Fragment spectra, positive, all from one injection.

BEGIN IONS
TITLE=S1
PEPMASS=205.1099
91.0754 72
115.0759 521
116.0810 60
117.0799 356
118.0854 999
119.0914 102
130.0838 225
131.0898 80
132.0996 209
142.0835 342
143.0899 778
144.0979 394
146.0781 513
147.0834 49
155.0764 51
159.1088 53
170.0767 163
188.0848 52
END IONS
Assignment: Reads as calcium adduct ion (CaC6H19N3O2+). This scan alone may not settle the call. (p = 0.66). RT = 1.1 min

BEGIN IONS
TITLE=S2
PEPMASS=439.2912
98.0820 42
120.1002 20
126.0784 22
183.1630 126
184.1672 33
195.1255 27
211.1568 79 C10H19N4O+
213.1332 14
229.1661 999 C10H21N4O2+
230.1702 118
231.1699 14
308.2050 24
326.2152 554 C21H28NO2+
327.2153 116 C18H31O5+
328.2161 19
END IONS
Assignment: Ion C22H39N4O5+, likely [M+H]+ of C22H38N4O5; structure open. This scan alone may not settle the call. (p = 0.90). RT = 2.9 min.
Possible structures for C22H38N4O5 [M+H]+ (probability): CC(C)CC(N)C(=O)N1CCCC1C(=O)N1CCCC1C(=O)NC(CC(C)C)C(=O)O 8%; CCC(C)C(N)C(=O)N1CCCC1C(=O)N1CCCC1C(=O)NC(CC(C)C)C(=O)O (in silico) 6%; CCC(C)C(NC(=O)C1CCCN1C(=O)C1CCCN1C(=O)C(N)CC(C)C)C(=O)O (in silico) 3%; CCC(C)C(N)C(=O)N1CCCC1C(=O)N1CCCC1C(=O)NC(C(=O)O)C(C)CC (in silico) 3%; something else 80%

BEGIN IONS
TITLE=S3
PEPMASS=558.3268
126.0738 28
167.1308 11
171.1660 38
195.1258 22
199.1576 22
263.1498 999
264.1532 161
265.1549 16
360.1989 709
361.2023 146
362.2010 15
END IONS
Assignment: [M+H]+ of C29H43N5O6; a weak lead is CC(C)C(N)C(=O)NC(C(=O)N1CCCC1C(=O)N1CCCC1C(=O)NC(Cc1ccccc1)C(=O)O)C(C)C or something close to it. This scan alone may not settle the call. (p = 0.69). RT = 3.3 min.
Possible structures for C29H43N5O6 [M+H]+ (probability): CC(C)C(N)C(=O)NC(C(=O)N1CCCC1C(=O)N1CCCC1C(=O)NC(Cc1ccccc1)C(=O)O)C(C)C 69%; something else 31%

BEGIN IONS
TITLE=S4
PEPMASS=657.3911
171.1676 45
197.1414 32
199.1576 107 C9H19N4O+
200.1559 21
263.1501 483
264.1530 67
296.2098 17
324.1998 19
360.1984 999 C24H26NO2+
361.2010 168
362.2033 30
395.2677 20
459.2593 38
END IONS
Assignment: [M+H]+ of C34H52N6O7; probably CC(C)C(N)C(=O)NC(C(=O)NC(C(=O)N1CCCC1C(=O)N1CCCC1C(=O)NC(Cc1ccccc1)C(=O)O)C(C)C)C(C)C or a near isomer. (p = 0.76). RT = 3.7 min.
Possible structures for C34H52N6O7 [M+H]+ (probability): CC(C)C(N)C(=O)NC(C(=O)NC(C(=O)N1CCCC1C(=O)N1CCCC1C(=O)NC(Cc1ccccc1)C(=O)O)C(C)C)C(C)C 76%; something else 24%

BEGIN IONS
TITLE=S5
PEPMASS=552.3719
183.1626 272 C9H19N4+
211.1585 459
212.1592 49
229.1664 999 C10H21N4O2+
230.1707 167
324.2317 40
421.2784 41 C22H37N4O4+
END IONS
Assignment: Tentative composition C28H50N5O6+. This scan alone may not settle the call. (p = 0.57). RT = 3.9 min.
Possible structures for C28H49N5O6 [M+H]+ (probability): CCC(C)C(N)C(=O)N1CCCC1C(=O)NC(C(=O)N1CCCC1C(=O)NC(C(=O)O)C(C)CC)C(C)CC (in silico) 8%; CC(C)CC(N)C(=O)N1CCCC1C(=O)NC(CC(C)C)C(=O)N1CCCC1C(=O)NC(CC(C)C)C(=O)O 3%; something else 89%

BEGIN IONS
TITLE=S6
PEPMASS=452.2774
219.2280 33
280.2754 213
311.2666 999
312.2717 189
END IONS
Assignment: The ion is C21H43NO7P+. This scan alone may not settle the call. RT = 6.5 min

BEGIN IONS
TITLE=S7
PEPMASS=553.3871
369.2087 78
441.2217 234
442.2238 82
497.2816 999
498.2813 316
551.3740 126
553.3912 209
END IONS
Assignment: Reads as siloxane background ion. This scan alone may not settle the call. (p = 0.89). RT = 11.1 min

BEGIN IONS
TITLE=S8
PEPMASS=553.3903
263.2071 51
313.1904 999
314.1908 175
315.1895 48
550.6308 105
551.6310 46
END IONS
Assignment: Tentative composition C30H58NaO5S+. This scan alone may not settle the call. Much of the strong signal is not assigned to this ion. RT = 11.5 min

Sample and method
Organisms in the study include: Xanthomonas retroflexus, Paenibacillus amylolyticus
Mass spectrometer: microTOF LC
Preparation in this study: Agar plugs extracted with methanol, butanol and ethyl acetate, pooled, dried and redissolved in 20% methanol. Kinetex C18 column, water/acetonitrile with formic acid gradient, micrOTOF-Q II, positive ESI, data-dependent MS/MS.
Time: 48 h
Medium: 50% tryptic soy agar
Extract: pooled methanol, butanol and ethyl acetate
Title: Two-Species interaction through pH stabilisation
Tags: Metabolomics, Bacteria
